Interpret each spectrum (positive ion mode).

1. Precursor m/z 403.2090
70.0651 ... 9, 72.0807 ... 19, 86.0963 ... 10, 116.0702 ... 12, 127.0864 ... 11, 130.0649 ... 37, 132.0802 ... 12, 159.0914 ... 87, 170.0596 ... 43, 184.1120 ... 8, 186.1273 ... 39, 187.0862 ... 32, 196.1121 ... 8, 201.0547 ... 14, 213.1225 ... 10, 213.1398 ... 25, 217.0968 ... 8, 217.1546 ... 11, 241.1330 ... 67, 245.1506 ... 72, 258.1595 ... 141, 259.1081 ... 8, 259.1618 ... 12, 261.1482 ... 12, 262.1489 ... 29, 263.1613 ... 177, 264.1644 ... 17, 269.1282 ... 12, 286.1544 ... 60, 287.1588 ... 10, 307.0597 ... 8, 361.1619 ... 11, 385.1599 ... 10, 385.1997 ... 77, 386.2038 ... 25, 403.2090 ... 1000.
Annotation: Likely formula C21H32O6 ([M+Na]+, ion C21H32NaO6+). tR 3.4 min.

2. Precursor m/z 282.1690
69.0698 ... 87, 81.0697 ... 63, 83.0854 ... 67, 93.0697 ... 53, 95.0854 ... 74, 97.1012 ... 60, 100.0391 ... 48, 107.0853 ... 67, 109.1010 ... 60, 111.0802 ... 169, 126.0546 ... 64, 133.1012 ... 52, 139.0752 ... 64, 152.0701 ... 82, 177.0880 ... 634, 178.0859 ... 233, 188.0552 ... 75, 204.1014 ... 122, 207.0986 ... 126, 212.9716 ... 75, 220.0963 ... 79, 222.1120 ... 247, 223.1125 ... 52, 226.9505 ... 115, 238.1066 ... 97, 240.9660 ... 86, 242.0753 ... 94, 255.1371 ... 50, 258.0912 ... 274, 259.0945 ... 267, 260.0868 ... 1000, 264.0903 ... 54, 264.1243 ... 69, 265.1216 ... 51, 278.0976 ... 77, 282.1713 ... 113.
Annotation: Ion formula probably C15H24NO4+. Much of the strong signal is not assigned to this ion. tR 3.4 min.

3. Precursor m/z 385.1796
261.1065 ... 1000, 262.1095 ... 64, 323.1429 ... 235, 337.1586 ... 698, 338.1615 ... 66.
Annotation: Ion formula probably C13H26N6NaO6+. Estimated probability 0.67. tR 3.4 min.
Structure candidates for C13H26N6O6 [M+Na]+, most likely first: 0.32 COCN(COC)c1nc(N(CO)CO)nc(N(COC)COC)n1 | 0.12 COCN(CO)c1nc(N(CO)COC)nc(N(COC)COC)n1 | 0.56 none of these

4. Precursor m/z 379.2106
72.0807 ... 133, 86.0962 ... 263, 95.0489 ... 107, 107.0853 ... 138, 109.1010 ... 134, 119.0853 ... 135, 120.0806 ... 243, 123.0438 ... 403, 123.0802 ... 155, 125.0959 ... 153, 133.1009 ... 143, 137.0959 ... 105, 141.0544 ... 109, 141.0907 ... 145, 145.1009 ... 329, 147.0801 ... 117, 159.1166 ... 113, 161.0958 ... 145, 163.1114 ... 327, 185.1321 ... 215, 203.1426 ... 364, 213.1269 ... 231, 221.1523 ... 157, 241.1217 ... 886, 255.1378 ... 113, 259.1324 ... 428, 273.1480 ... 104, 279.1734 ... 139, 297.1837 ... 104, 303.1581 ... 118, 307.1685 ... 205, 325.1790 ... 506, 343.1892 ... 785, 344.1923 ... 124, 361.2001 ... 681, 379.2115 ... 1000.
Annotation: Precursor loses H2O to 361.2001, 2 H2O to 343.1892, 3 H2O to 325.1790. Fragments with one fitting formula: 163.1114 C11H15O+, 145.1009 C11H13+, 123.0438 C7H7O2+. tR 3.4 min.

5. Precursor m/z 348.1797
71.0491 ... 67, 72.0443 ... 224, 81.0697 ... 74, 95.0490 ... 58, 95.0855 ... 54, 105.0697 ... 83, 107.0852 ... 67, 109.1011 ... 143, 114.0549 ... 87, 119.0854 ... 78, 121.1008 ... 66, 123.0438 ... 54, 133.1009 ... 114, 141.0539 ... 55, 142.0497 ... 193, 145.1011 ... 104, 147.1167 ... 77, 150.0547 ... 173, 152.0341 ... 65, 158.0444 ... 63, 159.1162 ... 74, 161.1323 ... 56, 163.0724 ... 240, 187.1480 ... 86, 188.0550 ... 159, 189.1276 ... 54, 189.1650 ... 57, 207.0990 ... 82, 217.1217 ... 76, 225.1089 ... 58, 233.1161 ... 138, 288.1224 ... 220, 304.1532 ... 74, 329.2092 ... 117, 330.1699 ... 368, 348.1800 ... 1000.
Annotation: Likely formula C19H25NO5 ([M+H]+, ion C19H26NO5+). Estimated probability 0.76. tR 3.5 min.

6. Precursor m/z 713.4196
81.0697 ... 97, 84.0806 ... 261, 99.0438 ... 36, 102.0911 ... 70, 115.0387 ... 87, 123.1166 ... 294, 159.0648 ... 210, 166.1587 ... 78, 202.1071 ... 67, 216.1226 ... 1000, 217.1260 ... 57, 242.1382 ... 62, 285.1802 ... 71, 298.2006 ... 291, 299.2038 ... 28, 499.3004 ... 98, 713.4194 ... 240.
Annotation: Fragment formulas: 298.2006 C16H28NO4+, 216.1226 C10H18NO4+, 123.1166 C9H15+, 84.0806 C5H10N+. Ion formula probably C36H61N2O12+. Estimated probability 0.67. tR 3.5 min.

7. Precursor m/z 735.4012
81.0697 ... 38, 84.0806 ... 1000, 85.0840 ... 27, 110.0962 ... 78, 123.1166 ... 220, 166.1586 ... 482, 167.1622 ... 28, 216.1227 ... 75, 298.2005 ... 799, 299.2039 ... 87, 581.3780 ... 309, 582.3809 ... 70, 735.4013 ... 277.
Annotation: Fragments with one fitting formula: 166.1586 C11H20N+, 123.1166 C9H15+, 84.0806 C5H10N+. Often a marker: 84.0806 (lysine or pipecolate immonium); isomers are possible. tR 3.5 min.

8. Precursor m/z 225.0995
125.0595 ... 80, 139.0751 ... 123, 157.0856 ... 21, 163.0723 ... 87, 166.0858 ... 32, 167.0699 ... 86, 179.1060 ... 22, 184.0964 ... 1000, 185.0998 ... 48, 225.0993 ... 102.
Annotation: Ion formula probably C12H14N2NaO+. Likely class: Indoles and derivatives. Another ion of the same compound would help confirm this. Estimated probability 0.88. tR 3.5 min.

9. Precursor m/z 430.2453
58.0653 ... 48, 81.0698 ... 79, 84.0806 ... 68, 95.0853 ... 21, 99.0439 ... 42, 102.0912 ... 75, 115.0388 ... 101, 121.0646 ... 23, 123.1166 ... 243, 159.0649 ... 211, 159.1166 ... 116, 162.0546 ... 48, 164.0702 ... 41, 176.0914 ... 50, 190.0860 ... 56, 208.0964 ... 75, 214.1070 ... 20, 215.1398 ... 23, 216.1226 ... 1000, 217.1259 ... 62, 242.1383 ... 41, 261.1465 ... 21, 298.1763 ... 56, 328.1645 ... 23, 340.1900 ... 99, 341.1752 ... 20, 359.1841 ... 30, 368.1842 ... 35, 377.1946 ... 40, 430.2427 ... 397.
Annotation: Fragments with one fitting formula: 159.1166 C12H15+, 159.0649 C7H11O4+, 123.1166 C9H15+. tR 3.5 min.

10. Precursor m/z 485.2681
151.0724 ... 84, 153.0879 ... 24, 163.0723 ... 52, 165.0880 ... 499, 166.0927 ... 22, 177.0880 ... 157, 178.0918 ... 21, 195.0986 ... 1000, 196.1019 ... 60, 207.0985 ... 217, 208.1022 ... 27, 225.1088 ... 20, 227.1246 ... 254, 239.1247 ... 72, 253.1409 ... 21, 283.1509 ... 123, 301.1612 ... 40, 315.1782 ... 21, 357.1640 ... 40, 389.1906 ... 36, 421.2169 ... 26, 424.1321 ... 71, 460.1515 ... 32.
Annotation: No confident match or formula. tR 3.5 min.

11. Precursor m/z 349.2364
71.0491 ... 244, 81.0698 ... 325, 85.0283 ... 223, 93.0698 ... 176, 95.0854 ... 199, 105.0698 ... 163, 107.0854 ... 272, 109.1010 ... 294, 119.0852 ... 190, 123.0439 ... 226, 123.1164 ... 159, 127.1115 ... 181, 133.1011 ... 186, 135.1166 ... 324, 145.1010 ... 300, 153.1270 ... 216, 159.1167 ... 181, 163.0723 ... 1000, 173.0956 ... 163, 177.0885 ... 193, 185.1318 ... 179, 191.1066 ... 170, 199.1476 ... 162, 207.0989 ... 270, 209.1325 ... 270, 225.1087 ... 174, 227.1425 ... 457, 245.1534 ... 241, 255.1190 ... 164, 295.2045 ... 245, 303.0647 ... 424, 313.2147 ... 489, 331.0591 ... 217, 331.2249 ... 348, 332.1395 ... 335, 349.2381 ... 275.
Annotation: Fragments: 331.2249 C21H31O3+, 313.2147 C21H29O2+, 135.1166 C10H15+, 81.0698 C6H9+. The ion is C21H33O4+. Estimated probability 0.99. tR 3.5 min.

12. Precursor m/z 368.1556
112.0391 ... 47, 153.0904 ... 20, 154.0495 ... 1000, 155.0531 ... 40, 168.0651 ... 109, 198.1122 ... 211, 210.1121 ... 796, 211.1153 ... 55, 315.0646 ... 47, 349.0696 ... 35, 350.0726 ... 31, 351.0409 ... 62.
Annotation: Fragments with one fitting formula: 168.0651 C8H10NO3+, 154.0495 C7H8NO3+. tR 3.5 min.

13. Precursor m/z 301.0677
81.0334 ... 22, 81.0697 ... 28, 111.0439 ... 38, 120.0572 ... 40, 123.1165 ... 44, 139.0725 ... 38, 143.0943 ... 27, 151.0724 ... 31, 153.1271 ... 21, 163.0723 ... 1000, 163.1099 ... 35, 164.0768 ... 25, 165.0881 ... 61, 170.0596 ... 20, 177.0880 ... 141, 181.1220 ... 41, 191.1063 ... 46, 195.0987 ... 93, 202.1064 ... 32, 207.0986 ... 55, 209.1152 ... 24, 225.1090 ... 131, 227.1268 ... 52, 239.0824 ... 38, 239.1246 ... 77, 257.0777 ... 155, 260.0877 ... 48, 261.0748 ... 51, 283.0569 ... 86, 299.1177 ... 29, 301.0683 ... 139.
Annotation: Peaks explained: 283.0569 C14H12NaO5+, 261.0748 C14H13O5+, 257.0777 C13H14NaO4+. Likely formula C14H14O6 ([M+Na]+, ion C14H14NaO6+). tR 3.5 min.

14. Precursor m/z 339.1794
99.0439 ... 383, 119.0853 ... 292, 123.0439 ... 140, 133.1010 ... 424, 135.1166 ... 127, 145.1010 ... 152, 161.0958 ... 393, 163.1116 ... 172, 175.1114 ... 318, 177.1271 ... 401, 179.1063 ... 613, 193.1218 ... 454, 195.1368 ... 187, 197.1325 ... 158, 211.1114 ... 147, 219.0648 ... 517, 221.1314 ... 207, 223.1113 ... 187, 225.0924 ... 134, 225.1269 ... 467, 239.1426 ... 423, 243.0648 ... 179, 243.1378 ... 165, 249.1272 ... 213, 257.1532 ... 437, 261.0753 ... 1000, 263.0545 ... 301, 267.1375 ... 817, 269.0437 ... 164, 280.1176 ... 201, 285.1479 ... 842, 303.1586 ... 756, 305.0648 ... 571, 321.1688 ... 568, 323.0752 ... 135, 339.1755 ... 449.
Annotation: Likely formula C18H26O6 ([M+H]+, ion C18H27O6+). Estimated probability 0.85. tR 3.5 min.

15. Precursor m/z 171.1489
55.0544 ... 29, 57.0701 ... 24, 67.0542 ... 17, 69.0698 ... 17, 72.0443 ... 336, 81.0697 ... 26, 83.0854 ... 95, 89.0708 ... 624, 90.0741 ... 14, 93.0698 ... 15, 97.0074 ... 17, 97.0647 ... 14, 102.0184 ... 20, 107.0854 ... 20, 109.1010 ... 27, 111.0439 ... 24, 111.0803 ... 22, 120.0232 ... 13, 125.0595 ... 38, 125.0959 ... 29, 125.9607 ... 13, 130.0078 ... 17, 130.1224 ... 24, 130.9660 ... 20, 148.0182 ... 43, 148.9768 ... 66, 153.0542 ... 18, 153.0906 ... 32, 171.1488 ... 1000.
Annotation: Tentatively 3-Cyclohexyl-1,1-dimethylurea, CN(C)C(=O)NC1CCCCC1 (C9H18N2O, [M+H]+). Estimated probability 0.63. tR 3.5 min.
Structure candidates for C9H18N2O [M+H]+, most likely first: 0.63 3-Cyclohexyl-1,1-dimethylurea, CN(C)C(=O)NC1CCCCC1 | 0.37 none of these

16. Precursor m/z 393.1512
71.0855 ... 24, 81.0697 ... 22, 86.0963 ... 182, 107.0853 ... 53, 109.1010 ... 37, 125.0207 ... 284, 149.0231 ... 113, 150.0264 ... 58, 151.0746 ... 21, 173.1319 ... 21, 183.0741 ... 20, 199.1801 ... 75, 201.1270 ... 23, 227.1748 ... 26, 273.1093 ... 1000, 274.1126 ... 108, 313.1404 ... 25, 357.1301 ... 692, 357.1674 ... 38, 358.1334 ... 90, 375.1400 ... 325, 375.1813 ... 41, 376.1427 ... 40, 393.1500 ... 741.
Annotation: Precursor loses H2O to 375.1400, 2 H2O to 357.1301. Fragments with one fitting formula: 107.0853 C8H11+, 86.0963 C5H12N+. Often a marker: 86.0963 (leucine or isoleucine immonium); isomers are possible. tR 3.5 min.

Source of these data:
Organism or sample type: Alternaria
Acquired on: Q Exactive
Material: fungal culture extract
Time: 3 weeks
Extract: ethyl acetate
Method: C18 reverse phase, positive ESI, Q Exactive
Study: Chemical and Genetic Fungal Diversity
Accession: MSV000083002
